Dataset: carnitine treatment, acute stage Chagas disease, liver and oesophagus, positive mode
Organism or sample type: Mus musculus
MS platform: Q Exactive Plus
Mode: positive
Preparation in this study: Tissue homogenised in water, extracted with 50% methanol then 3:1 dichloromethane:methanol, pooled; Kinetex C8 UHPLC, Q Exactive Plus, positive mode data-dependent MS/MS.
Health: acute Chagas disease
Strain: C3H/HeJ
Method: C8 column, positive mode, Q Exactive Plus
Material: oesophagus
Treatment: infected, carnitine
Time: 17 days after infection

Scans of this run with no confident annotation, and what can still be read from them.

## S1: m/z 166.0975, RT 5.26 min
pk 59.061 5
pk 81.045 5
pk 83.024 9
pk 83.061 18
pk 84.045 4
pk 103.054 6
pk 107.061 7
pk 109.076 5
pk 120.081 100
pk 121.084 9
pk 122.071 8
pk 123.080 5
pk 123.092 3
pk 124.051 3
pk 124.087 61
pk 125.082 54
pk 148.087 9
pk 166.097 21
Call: Likely formula C8H11N3O ([M+H]+, ion C8H12N3O+).

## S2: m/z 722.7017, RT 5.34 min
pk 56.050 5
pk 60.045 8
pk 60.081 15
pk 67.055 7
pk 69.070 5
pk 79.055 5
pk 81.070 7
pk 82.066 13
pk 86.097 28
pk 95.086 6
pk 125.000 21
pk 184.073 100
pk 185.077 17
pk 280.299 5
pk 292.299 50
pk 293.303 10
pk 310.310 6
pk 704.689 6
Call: Small ions: 95.086 C7H11+, 86.097 C5H12N+, 82.066 C5H8N+, 81.070 C6H9+, 79.055 C6H7+, 67.055 C5H7+, 60.081 C3H10N+, 60.045 C2H6NO+. No formula scored well. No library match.

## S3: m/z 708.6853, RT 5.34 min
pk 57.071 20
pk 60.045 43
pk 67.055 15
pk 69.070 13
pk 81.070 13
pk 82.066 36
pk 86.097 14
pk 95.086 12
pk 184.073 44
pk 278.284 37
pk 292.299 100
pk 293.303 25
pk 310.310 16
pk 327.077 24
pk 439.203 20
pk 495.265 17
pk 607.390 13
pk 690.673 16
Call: Small ions: 95.086 C7H11+, 86.097 C5H12N+, 82.066 C5H8N+, 81.070 C6H9+, 69.070 C5H9+, 67.055 C5H7+, 60.045 C2H6NO+, 57.071 C4H9+. No formula scored well. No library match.

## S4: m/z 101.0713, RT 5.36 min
pk 55.055 3
pk 56.050 13 C3H6N+ (CH3NO lost)
pk 57.045 2
pk 58.029 5 C2H4NO+ (C2H5N lost)
pk 58.053 3
pk 58.066 5 C3H8N+ (HNCO lost)
pk 59.061 100 C2H7N2+ (C2H2O lost)
pk 60.045 10 C2H6NO+ (C2H3N lost)
pk 60.064 2
pk 72.045 3
pk 72.069 3
pk 72.081 3
pk 74.097 3
pk 82.066 4
pk 83.086 2
pk 85.029 7
pk 99.056 7
pk 101.071 6 C4H9N2O+ (precursor)
Call: Likely formula C4H8N2O ([M+H]+, ion C4H9N2O+).

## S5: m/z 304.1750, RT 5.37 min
pk 57.071 2
pk 58.066 11
pk 67.055 4 C5H7+
pk 69.034 10 C4H5O+
pk 79.055 2
pk 81.070 5 C6H9+
pk 91.055 29 C7H7+
pk 92.058 2
pk 93.070 5 C7H9+
pk 95.086 2
pk 105.070 4
pk 113.060 100 C6H9O2+
pk 114.063 5
pk 167.993 4
pk 212.237 5
pk 232.191 2
pk 302.272 2
pk 302.305 7
Call: [M+NH4]+ of C14H22O6; a weak lead is C=C(C)C(=O)OCCOCCOCCOC(=O)C(=C)C or something close to it.
Structure candidates for C14H22O6 [M+NH4]+, most likely first: 0.34 C=C(C)C(=O)OCCOCCOCCOC(=O)C(=C)C; 0.66 none of these

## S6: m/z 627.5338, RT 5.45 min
pk 55.055 15 C4H7+
pk 57.071 34 C4H9+
pk 67.055 39 C5H7+
pk 69.070 16 C5H9+
pk 71.086 20 C5H11+
pk 79.055 26 C6H7+
pk 81.070 38 C6H9+
pk 82.066 25
pk 91.055 41 C7H7+
pk 93.070 19 C7H9+
pk 95.086 36 C7H11+
pk 105.070 17 C8H9+
pk 119.086 15 C9H11+
pk 262.252 23
pk 264.268 100
pk 265.271 14
pk 341.304 46 C21H41O3+
pk 627.531 26 C41H71O4+ (precursor)
Call: Ion formula probably C41H71O4+. This spectrum alone may not be enough to confirm it.

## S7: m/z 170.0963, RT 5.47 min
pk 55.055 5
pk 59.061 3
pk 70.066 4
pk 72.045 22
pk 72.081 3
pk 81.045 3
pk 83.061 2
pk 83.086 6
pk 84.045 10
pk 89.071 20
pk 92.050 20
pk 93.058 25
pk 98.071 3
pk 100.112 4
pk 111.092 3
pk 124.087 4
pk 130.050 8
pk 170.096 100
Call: Composition C12H12N+; not identified further.

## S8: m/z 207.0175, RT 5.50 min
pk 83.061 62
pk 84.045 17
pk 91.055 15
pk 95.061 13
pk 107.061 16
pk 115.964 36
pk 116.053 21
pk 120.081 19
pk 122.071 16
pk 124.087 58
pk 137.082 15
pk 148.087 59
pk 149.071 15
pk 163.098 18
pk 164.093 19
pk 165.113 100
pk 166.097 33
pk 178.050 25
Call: Likely inorganic or metal-containing ion. A better scan would help confirm this.
